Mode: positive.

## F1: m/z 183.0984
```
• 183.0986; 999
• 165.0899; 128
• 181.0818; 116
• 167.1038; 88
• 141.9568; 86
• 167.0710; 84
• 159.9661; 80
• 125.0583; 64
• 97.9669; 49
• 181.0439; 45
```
Tentative composition C6H11N6O+. The call may need more than this one scan. Eluted at 41 s.

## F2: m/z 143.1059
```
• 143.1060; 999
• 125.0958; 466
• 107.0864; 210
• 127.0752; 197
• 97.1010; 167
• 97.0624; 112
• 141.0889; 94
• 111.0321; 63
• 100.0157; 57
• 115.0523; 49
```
Likely formula C8H14O2 ([M+H]+, ion C8H15O2+). Eluted at 43 s.
Possible structures for C8H14O2 [M+H]+ (probability): 0.32 CCCC1CCCC(=O)O1 | 0.04 gamma-Octanolactone, CCCCC1CCC(=O)O1 | 0.04 5,5-dimethyloxepan-2-one, CC1(C)CCOC(=O)CC1 | 0.60 other
Peak assignments: 97.0624 = C6H9O+ | 97.1010 = C7H13+ | 107.0864 = C8H11+ | 125.0958 = C8H13O+ | 127.0752 = C7H11O2+ | 143.1060 = C8H15O2+ (precursor)

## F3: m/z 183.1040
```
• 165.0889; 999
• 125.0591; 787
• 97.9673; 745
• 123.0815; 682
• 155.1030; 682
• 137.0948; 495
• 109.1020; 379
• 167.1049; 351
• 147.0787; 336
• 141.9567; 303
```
Likely formula C10H14O3 ([M+H]+, ion C10H15O3+). Eluted at 107 s.

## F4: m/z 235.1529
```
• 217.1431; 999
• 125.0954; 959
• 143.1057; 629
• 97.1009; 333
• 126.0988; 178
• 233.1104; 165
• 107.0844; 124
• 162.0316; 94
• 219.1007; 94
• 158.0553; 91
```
Tentative composition C11H23O5+. Eluted at 157 s.
Peak assignments: 97.1009 = C7H13+ | 107.0844 = C8H11+ | 125.0954 = C8H13O+ | 143.1057 = C8H15O2+ | 217.1431 = C11H21O4+

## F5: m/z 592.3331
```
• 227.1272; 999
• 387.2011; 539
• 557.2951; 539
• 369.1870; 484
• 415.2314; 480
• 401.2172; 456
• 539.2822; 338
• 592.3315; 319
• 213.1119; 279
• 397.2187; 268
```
Tentative composition C28H50NO12+. This ion alone may not settle the call. Eluted at 290 s.
Peak assignments: 213.1119 = C11H17O4+ | 227.1272 = C12H19O4+ | 369.1870 = C19H29O7+ | 387.2011 = C19H31O8+ | 397.2187 = C21H33O7+ | 401.2172 = C20H33O8+ | 415.2314 = C21H35O8+ | 539.2822 = C28H43O10+ | 557.2951 = C28H45O11+ | 592.3315 = C28H50NO12+ (precursor)

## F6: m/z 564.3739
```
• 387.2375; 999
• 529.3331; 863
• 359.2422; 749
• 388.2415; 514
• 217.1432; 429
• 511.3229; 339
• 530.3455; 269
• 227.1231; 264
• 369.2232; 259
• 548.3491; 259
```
Tentative composition C28H54NO10+. Eluted at 300 s.
Peak assignments: 217.1432 = C11H21O4+ | 359.2422 = C19H35O6+ | 387.2375 = C20H35O7+ | 511.3229 = C28H47O8+ | 529.3331 = C28H49O9+

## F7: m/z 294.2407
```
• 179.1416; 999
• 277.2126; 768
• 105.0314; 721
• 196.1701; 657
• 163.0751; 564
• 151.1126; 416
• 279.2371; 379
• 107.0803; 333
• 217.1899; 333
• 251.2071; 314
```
Tentative composition C18H32NO2+. Eluted at 329 s.

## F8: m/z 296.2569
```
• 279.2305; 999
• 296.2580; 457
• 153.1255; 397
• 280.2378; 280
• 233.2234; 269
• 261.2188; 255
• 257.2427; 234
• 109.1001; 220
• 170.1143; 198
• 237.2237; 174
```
Tentative composition C18H34NO2+. This scan alone may not settle the call. Eluted at 352 s.
Peak assignments: 109.1001 = C8H13+ | 153.1255 = C10H17O+ | 233.2234 = C17H29+ | 261.2188 = C18H29O+ | 279.2305 = C18H31O2+ | 296.2580 = C18H34NO2+ (precursor)

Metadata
Organism: Homo sapiens
Acquired on: maXis
Preparation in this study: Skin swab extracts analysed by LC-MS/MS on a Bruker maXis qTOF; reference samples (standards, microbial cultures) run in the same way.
Material: skin swab
Data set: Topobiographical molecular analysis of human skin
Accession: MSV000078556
